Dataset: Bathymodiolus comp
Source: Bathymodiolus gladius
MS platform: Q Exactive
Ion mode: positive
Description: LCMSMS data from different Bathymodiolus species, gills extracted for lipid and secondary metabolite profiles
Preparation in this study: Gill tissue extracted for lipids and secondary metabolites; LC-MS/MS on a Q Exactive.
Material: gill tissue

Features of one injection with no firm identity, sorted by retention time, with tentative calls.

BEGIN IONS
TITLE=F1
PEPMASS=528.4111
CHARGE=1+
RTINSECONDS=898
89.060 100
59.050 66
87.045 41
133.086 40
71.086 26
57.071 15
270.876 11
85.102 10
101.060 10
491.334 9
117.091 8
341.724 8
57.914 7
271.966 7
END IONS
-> Peaks explained: 133.086 C6H13O3+, 89.060 C4H9O2+, 87.045 C4H7O2+, 71.086 C5H11+, 59.050 C3H7O+, 57.071 C4H9+. Tentatively CCCCCCCCCCOCCOCCOCCOCCOCCOCCOCCOCCO or a related isomer (C26H54O9, [M+NH4]+).
Chance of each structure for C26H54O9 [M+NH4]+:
  CCCCCCCCCCOCCOCCOCCOCCOCCOCCOCCOCCO: 66%
  other: 34%

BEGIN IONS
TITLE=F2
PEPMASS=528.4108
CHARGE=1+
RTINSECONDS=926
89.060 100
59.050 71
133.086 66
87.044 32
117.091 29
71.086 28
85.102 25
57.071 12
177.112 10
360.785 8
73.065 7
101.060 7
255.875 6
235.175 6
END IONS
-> Peaks explained: 89.060 C4H9O2+, 59.050 C3H7O+. Tentatively CCCCCCCCCCOCCOCCOCCOCCOCCOCCOCCOCCO or a related isomer (C26H54O9, [M+NH4]+). Class: Organooxygen compounds.
Chance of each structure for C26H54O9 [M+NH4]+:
  CCCCCCCCCCOCCOCCOCCOCCOCCOCCOCCOCCO: 68%
  other: 32%

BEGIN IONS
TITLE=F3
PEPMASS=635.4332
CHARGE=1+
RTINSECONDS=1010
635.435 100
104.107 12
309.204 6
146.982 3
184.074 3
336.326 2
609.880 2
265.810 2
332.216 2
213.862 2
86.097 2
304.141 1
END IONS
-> Small ions: 104.107 C5H14NO+, 86.097 C5H12N+. Possible markers: 104.107 (choline). No confident formula. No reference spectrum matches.

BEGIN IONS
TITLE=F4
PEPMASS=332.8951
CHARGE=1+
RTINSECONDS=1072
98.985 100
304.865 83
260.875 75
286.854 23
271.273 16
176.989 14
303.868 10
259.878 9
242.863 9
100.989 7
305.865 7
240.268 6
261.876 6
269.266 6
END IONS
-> Likely inorganic or metal-containing ion.

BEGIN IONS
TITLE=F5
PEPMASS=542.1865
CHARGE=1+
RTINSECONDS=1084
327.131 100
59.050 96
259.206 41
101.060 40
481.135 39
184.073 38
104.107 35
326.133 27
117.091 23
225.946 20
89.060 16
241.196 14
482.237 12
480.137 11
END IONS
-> Small ions: 117.091 C6H13O2+, 104.107 C5H14NO+, 101.060 C5H9O2+. Possible markers: 104.107 (choline). No confident formula. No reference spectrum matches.

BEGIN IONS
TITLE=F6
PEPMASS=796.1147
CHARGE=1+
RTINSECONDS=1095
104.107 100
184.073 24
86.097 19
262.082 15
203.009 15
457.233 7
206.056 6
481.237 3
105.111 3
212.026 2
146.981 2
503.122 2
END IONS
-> Small ions: 104.107 C5H14NO+, 86.097 C5H12N+. Possible markers: 104.107 (choline). No confident formula. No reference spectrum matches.

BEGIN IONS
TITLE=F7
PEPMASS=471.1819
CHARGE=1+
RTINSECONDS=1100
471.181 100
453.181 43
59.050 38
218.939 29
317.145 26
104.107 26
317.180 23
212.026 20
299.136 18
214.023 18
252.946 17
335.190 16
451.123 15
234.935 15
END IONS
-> Small ions: 104.107 C5H14NO+. Possible markers: 104.107 (choline). No confident formula. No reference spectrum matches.

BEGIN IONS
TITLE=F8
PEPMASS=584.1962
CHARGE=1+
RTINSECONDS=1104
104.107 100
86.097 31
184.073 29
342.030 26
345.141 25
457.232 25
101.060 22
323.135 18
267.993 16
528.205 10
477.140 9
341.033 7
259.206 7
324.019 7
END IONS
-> Small ions: 104.107 C5H14NO+, 101.060 C5H9O2+, 86.097 C5H12N+. Possible markers: 104.107 (choline). No confident formula. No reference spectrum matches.

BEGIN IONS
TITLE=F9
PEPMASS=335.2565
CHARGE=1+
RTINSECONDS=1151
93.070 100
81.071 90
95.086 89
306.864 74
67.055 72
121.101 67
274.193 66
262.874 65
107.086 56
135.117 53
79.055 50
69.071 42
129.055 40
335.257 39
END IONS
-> A weak lead: MG 18:3, C21H36O4, [M+H-H2O]+.

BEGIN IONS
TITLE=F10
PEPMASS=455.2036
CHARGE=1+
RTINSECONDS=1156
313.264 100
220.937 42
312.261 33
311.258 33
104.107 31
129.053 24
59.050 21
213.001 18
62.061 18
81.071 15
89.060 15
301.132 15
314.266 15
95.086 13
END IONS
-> Small ions: 104.107 C5H14NO+, 89.060 C4H9O2+, 81.071 C6H9+. Possible markers: 104.107 (choline), 89.060 (polyethylene glycol unit). No confident formula. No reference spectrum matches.

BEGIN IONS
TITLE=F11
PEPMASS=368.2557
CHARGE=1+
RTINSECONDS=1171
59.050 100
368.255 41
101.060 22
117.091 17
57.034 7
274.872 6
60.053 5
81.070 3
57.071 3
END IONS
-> Likely the lipid NAE 20:5 (C22H35NO2, [M+Na]+). This ion alone may not settle the call.

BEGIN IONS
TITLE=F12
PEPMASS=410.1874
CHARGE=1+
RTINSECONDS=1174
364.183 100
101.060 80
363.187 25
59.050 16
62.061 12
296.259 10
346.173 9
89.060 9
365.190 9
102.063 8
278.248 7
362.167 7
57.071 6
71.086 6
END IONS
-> Losses from the precursor: CH2O2 to 364.183. Best ion formula, uncertain: C23H25FN3O3+.

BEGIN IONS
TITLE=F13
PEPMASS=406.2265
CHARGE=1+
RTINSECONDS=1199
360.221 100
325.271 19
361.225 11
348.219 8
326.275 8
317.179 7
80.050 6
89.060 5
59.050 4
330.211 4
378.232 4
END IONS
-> Losses from the precursor: CH2O2 to 360.221. Small ions: 89.060 C4H9O2+, 80.050 C5H6N+. Candidate ion formulas, none certain: C19H36NO6S+ (score 0.17, explains 53%). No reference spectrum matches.

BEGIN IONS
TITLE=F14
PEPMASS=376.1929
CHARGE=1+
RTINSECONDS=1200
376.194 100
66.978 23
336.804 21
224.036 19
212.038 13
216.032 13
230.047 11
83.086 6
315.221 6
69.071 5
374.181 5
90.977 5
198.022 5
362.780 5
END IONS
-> Small ions: 83.086 C6H11+, 69.071 C5H9+. No confident formula. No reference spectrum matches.

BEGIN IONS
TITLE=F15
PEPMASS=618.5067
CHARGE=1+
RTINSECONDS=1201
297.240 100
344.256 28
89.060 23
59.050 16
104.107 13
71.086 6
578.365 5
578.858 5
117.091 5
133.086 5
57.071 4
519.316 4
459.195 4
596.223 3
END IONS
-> Small ions: 104.107 C5H14NO+, 89.060 C4H9O2+, 71.086 C5H11+. Possible markers: 89.060 (polyethylene glycol unit). No confident formula. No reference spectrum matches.

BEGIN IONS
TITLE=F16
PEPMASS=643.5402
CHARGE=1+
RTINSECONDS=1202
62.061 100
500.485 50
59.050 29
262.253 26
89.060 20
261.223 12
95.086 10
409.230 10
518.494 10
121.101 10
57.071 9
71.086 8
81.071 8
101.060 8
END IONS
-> Best ion formula, uncertain: C40H71N2O4+.

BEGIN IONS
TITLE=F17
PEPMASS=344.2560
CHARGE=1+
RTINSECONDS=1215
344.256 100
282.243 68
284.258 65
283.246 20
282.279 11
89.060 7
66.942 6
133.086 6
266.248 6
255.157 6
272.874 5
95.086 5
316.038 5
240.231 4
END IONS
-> Ion formula C20H35NNaO2+; adduct and structure open. This ion alone may not settle the call.

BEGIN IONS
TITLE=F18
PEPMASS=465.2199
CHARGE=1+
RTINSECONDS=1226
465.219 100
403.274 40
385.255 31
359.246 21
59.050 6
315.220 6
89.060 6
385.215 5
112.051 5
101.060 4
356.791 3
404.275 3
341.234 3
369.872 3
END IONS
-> Losses from the precursor: HPO3 to 385.255. Small ions: 112.051 C4H6N3O+, 101.060 C5H9O2+, 89.060 C4H9O2+. No confident formula. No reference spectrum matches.

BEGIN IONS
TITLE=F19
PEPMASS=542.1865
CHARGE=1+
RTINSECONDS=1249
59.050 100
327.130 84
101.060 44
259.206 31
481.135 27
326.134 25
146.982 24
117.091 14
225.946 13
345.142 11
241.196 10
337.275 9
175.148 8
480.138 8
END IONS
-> Small ions: 117.091 C6H13O2+, 101.060 C5H9O2+. No confident formula. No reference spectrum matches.

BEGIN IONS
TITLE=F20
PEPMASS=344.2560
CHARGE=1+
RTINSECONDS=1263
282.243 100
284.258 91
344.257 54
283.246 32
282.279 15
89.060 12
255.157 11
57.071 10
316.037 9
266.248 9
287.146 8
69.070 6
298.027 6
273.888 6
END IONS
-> Small ions: 89.060 C4H9O2+, 69.070 C5H9+. No confident formula. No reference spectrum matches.

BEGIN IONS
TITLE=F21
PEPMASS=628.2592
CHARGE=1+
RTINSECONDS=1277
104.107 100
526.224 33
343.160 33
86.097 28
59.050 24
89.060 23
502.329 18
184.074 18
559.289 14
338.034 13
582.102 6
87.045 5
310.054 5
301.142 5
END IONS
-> Small ions: 104.107 C5H14NO+, 89.060 C4H9O2+, 86.097 C5H12N+. Possible markers: 104.107 (choline), 89.060 (polyethylene glycol unit). No confident formula. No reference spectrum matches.

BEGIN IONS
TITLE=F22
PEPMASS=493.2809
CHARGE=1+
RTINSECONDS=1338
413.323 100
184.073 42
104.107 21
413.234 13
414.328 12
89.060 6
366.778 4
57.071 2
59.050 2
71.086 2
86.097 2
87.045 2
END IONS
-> Small ions: 104.107 C5H14NO+, 89.060 C4H9O2+. Possible markers: 104.107 (choline). No confident formula. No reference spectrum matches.

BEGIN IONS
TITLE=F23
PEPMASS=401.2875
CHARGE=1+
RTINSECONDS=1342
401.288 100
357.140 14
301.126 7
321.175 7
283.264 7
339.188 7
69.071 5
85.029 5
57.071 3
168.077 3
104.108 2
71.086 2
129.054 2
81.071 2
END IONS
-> Small ions: 168.077 C7H10N3O2+, 104.108 C5H14NO+, 81.071 C6H9+. Possible markers: 104.108 (choline). No confident formula. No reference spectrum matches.

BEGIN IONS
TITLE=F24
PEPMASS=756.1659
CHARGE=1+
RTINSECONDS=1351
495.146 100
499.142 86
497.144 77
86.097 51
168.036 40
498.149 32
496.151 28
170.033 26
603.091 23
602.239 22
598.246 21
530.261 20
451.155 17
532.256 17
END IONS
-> Small ions: 86.097 C5H12N+. Possible markers: 86.097 (leucine or isoleucine immonium). No confident formula. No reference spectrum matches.

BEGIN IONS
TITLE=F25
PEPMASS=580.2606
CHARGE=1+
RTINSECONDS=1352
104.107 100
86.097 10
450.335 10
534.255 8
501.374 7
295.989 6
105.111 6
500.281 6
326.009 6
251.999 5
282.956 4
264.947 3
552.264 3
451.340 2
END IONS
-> Candidate ion formulas, none certain: C25H42NO14+ (score 0.73, explains 52%). If C25H42NO14+: assigned ions: 534.255 C24H40NO12+, 295.989 C7H6NO12+, 104.107 C5H14NO+, 86.097 C5H12N+. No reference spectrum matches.

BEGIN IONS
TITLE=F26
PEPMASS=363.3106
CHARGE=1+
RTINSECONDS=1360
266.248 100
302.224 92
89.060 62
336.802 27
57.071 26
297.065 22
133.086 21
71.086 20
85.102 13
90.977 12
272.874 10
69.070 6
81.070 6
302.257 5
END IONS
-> Main product ions: 71.086 C5H11+, 57.071 C4H9+. Ion formula C20H43O5+; adduct and structure open. Some main peaks are unassigned, so the spectrum may be mixed.

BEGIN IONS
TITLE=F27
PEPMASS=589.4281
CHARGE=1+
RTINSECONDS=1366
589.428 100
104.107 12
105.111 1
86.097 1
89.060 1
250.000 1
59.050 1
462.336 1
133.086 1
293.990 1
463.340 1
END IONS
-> Small ions: 104.107 C5H14NO+, 89.060 C4H9O2+, 86.097 C5H12N+. Possible markers: 104.107 (choline). No confident formula. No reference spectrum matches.

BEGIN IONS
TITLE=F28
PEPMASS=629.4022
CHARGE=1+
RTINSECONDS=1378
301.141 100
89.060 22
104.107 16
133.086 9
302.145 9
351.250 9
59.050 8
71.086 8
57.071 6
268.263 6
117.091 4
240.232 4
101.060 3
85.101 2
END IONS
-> Small ions: 133.086 C6H13O3+, 104.107 C5H14NO+, 89.060 C4H9O2+. Possible markers: 104.107 (choline), 89.060 (polyethylene glycol unit). No confident formula. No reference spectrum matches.

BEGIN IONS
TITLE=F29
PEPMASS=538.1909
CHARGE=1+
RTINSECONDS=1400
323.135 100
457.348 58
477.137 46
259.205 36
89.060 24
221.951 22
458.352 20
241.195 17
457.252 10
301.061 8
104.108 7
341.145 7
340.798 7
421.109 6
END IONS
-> Small ions: 104.108 C5H14NO+, 89.060 C4H9O2+. Possible markers: 89.060 (polyethylene glycol unit). No confident formula. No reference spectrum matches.
